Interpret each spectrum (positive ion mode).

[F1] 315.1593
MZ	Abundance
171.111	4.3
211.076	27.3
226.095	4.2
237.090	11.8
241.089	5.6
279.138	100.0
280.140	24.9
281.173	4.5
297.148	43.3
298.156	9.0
Tentatively Oc1ccc2cc1Oc1ccc(cc1)CCC(O)CC(O)CC2 or a related isomer (C19H22O4, [M+H]+). Observed at 215 s.
Peaks: 297.148: C19H21O3+ (loss of H2O); 279.138: C19H19O2+ (loss of 2 H2O); 237.090: C16H13O2+ (loss of C3H10O2); 211.076: C14H11O2+ (loss of C5H12O2)
Possible structures for C19H22O4 [M+H]+ (probability): Oc1ccc2cc1Oc1ccc(cc1)CCC(O)CC(O)CC2 0.18; Oc1ccc2cc1Oc1ccc(cc1)CCCCC(O)C(O)C2 (in silico) 0.04; Oc1ccc2cc1Oc1ccc(cc1)C(O)CCCC(O)CC2 0.04; Oc1ccc2cc1Oc1ccc(cc1)C(O)CC(O)CCCC2 0.03; other 0.71

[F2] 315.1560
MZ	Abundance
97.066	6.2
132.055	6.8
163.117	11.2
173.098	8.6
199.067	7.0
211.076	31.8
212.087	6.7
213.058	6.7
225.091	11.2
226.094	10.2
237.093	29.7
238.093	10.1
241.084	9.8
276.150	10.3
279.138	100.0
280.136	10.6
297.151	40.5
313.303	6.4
Ion formula probably C17H24NaO4+. Observed at 215 s.

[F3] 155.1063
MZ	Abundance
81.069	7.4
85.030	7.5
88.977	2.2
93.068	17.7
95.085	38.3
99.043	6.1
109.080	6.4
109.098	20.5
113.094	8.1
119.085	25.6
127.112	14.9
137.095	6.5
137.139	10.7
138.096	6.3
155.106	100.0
Likely formula C9H14O2 ([M+H]+, ion C9H15O2+). A better scan would help confirm this. Observed at 222 s.
Peaks: 155.106: C9H15O2+ (precursor); 137.095: C9H13O+ (loss of H2O); 127.112: C8H15O+ (loss of CO); 119.085: C9H11+ (loss of 2 H2O); 99.043: C5H7O2+ (loss of C4H8); 95.085: C7H11+ (loss of C2H4O2); 81.069: C6H9+ (loss of C3H6O2)
Possible structures for C9H14O2 [M+H]+ (probability): 5-pent-1-enyloxolan-2-one, CCCC=CC1CCC(=O)O1 0.13; 5-(3-methylbut-1-enyl)oxolan-2-one, CC(C)C=CC1CCC(=O)O1 0.04; other 0.83

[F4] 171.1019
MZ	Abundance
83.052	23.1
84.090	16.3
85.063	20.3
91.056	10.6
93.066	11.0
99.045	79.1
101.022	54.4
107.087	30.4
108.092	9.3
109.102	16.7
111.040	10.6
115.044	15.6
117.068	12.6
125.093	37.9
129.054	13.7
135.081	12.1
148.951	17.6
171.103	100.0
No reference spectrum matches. No confident formula. Neutral losses: 2 H2O to 135.081, C3H6 to 129.054, CH2O2 + H2O to 107.087. Small ions: 107.087 C8H11+, 99.045 C5H7O2+. Observed at 250 s.

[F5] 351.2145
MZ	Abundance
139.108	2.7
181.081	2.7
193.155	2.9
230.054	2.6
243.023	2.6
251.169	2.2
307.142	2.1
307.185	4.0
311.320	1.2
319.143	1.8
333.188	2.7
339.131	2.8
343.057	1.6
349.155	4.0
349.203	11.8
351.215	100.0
Ion formula probably C20H31O5+. A better scan would help confirm this. Observed at 232 s.

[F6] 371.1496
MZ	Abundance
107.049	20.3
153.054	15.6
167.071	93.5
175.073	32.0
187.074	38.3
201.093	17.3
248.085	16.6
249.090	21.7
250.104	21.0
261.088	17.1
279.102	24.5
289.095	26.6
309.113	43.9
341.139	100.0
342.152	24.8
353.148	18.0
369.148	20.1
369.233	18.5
Ion formula probably C21H23O6+. Observed at 213 s.

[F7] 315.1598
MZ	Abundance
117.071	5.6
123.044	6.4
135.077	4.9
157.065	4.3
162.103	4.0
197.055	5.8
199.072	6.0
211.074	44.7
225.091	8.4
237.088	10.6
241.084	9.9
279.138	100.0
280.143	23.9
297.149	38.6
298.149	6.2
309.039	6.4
Tentatively Oc1ccc2cc1Oc1ccc(cc1)CCC(O)CC(O)CC2 or a related isomer (C19H22O4, [M+H]+). Observed at 216 s.
Peaks: 297.149: C19H21O3+ (loss of H2O); 279.138: C19H19O2+ (loss of 2 H2O); 241.084: C15H13O3+ (loss of C4H10O); 225.091: C15H13O2+ (loss of C4H10O2); 211.074: C14H11O2+ (loss of C5H12O2); 157.065: C11H9O+ (loss of C8H14O3); 123.044: C7H7O2+ (loss of C12H16O2); 117.071: C9H9+ (loss of C10H14O4)
Possible structures for C19H22O4 [M+H]+ (probability): Oc1ccc2cc1Oc1ccc(cc1)CCC(O)CC(O)CC2 0.18; Oc1ccc2cc1Oc1ccc(cc1)CCCCC(O)C(O)C2 (in silico) 0.04; Oc1ccc2cc1Oc1ccc(cc1)C(O)CCCC(O)CC2 0.04; Oc1ccc2cc1Oc1ccc(cc1)C(O)CC(O)CCCC2 0.03; other 0.71

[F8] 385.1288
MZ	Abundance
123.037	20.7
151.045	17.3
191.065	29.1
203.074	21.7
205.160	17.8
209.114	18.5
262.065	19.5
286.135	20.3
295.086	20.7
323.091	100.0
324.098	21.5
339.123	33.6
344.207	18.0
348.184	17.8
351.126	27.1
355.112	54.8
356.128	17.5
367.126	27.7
Ion formula probably C21H21O7+. A better scan would help confirm this. Much of the strong signal is not assigned to this ion. Observed at 240 s.

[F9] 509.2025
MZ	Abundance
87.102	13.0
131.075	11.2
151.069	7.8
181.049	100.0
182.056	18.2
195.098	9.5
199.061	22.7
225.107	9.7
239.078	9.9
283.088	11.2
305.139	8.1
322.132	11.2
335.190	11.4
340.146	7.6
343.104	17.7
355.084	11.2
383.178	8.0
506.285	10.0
Likely formula C25H32O11 ([M+H]+, ion C25H33O11+). Class: Tannins. A better scan would help confirm this. Observed at 208 s.
Peaks: 343.104: C15H19O9+ (loss of C10H14O2); 305.139: C17H21O5+; 239.078: C8H15O8+; 199.061: C9H11O5+; 182.056: C9H10O4+•; 181.049: C9H9O4+

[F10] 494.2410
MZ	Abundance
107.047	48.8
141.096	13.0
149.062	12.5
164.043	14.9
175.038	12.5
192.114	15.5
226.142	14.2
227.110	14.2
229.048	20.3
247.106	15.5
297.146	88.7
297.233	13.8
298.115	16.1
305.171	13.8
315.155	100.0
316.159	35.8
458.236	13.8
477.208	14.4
Ion formula C25H36NO9+; adduct and structure open. A better scan would help confirm this. Observed at 203 s.

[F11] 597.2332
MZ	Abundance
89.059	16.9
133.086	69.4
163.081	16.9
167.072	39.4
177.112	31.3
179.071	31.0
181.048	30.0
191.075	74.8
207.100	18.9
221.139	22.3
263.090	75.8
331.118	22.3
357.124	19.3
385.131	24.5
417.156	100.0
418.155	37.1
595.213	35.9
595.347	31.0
Ion formula probably C32H37O11+. Observed at 245 s.
Peaks: 418.155: C29H22O3+•; 417.156: C22H25O8+ (loss of C10H12O3); 331.118: C18H19O6+; 263.090: C14H15O5+; 221.139: C10H21O5+; 207.100: C12H15O3+; 181.048: C9H9O4+; 179.071: C10H11O3+; 177.112: C8H17O4+; 133.086: C6H13O3+; 89.059: C4H9O2+

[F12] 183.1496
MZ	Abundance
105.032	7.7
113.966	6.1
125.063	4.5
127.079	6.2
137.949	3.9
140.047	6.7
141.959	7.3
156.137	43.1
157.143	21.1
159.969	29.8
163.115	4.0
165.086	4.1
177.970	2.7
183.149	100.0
Ion formula probably C10H19N2O+. Observed at 202 s.

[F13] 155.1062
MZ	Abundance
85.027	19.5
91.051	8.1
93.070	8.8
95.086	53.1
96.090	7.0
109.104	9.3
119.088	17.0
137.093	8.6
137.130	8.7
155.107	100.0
Ion formula C9H15O2+; adduct and structure open. A better scan would help confirm this. Observed at 222 s.

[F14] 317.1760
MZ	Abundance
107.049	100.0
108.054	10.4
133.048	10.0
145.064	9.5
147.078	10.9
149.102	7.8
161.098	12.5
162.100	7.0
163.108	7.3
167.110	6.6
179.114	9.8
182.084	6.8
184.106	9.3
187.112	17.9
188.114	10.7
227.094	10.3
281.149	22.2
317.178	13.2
Likely formula C19H24O4 ([M+H]+, ion C19H25O4+). A better scan would help confirm this. Observed at 219 s.
Peaks: 187.112: C13H15O+ (loss of C6H10O3); 145.064: C10H9O+ (loss of C9H16O3); 133.048: C5H9O4+ (loss of C14H16); 107.049: C7H7O+

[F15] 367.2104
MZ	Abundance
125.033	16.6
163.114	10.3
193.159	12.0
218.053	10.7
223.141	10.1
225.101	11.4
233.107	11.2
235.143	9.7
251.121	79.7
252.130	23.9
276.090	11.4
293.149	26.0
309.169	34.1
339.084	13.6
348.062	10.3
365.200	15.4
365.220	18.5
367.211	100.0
Ion formula probably C18H32NaO6+. A better scan would help confirm this. Much of the strong signal is not assigned to this ion. Observed at 210 s.

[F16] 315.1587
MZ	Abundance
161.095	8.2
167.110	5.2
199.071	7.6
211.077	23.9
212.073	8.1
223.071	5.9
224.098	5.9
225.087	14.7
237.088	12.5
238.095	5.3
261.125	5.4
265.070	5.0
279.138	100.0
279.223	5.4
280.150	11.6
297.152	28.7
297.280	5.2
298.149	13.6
Ion formula C19H23O4+; adduct and structure open. A better scan would help confirm this. Observed at 216 s.

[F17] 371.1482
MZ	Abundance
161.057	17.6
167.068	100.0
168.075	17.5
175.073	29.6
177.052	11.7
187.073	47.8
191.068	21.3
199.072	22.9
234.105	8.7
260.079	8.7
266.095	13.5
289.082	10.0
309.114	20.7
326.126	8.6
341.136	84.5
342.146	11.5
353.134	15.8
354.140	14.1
Ion formula C21H23O6+; adduct and structure open. Much of the strong signal is not assigned to this ion. Observed at 213 s.

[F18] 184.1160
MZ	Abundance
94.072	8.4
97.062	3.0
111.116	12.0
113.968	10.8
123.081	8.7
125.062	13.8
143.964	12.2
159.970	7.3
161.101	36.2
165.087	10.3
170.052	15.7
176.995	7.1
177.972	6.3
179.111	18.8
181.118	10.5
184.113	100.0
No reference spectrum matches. No confident formula. Small ions: 111.116 C8H15+. Observed at 208 s.

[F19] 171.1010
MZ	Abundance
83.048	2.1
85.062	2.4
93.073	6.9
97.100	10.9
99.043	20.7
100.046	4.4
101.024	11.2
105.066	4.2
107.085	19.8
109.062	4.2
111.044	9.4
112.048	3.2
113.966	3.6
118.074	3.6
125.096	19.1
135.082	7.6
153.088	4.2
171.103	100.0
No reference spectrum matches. No confident formula. Neutral losses: CH2O2 to 125.096, CH2O2 + H2O to 107.085, C2H2O3 to 97.100. Small ions: 107.085 C8H11+, 101.024 C4H5O3+, 97.100 C7H13+. Observed at 249 s.

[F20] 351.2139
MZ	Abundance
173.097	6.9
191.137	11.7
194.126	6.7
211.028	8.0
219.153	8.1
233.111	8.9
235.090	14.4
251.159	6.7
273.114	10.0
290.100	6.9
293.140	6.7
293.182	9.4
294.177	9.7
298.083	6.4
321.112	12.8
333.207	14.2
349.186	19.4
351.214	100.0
Ion formula probably C20H31O5+. A better scan would help confirm this. Observed at 212 s.

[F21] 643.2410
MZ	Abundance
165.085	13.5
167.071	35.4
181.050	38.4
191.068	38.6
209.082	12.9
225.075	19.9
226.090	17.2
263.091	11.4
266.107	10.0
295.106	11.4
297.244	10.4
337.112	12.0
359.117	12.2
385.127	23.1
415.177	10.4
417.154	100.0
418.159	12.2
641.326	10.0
Likely formula C33H38O13 ([M+H]+, ion C33H39O13+). A better scan would help confirm this. Observed at 250 s.
Peaks: 417.154: C22H25O8+; 415.177: C23H27O7+; 385.127: C21H21O7+; 359.117: C12H23O12+; 337.112: C13H21O10+; 266.107: C21H14+•; 263.091: C14H15O5+; 225.075: C11H13O5+; 181.050: C9H9O4+; 167.071: C9H11O3+

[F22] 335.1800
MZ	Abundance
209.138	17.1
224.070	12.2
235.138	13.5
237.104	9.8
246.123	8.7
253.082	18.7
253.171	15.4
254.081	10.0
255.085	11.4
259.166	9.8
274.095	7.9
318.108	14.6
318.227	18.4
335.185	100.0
Ion formula probably C17H28NaO5+. This ion alone may not settle the call. Observed at 236 s.

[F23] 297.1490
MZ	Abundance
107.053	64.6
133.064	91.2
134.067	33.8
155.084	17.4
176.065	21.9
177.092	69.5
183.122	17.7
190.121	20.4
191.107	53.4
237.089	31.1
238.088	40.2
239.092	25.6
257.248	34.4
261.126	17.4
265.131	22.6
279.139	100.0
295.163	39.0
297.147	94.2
Ion formula C19H21O3+; adduct and structure open. May be an in-source fragment. Observed at 203 s.

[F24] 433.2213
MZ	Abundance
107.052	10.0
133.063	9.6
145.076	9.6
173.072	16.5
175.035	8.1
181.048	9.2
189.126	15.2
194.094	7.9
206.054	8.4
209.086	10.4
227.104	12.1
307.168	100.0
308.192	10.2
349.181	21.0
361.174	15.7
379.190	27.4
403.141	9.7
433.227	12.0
Ion formula probably C24H33O7+. A better scan would help confirm this. Observed at 225 s.
Peaks: 433.227: C24H33O7+ (precursor); 379.190: C24H27O4+ (loss of 3 H2O); 349.181: C23H25O3+ (loss of CH8O4); 307.168: C21H23O2+ (loss of C3H10O5); 189.126: C13H17O+

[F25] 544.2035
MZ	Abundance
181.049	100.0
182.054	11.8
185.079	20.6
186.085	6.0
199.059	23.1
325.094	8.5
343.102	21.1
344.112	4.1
Tentatively COc1cc(C(=O)OCC2OC(Oc3cc(OC)c(OC)c(OC)c3)C(O)C(O)C2O)cc(OC)c1O or a related isomer (C24H30O13, [M+NH4]+). Class: Tannins. Observed at 205 s.
Peaks: 343.102: C15H19O9+; 199.059: C9H11O5+; 185.079: C9H13O4+; 181.049: C9H9O4+
Possible structures for C24H30O13 [M+NH4]+ (probability): COc1cc(C(=O)OCC2OC(Oc3cc(OC)c(OC)c(OC)c3)C(O)C(O)C2O)cc(OC)c1O 0.38; other 0.62

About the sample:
Organism: Homo sapiens
Acquired on: maXis
Preparation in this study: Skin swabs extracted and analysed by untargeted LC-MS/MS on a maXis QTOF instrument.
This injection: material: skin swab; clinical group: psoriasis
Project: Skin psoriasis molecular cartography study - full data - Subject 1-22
Tags: Skin, Psoriasis
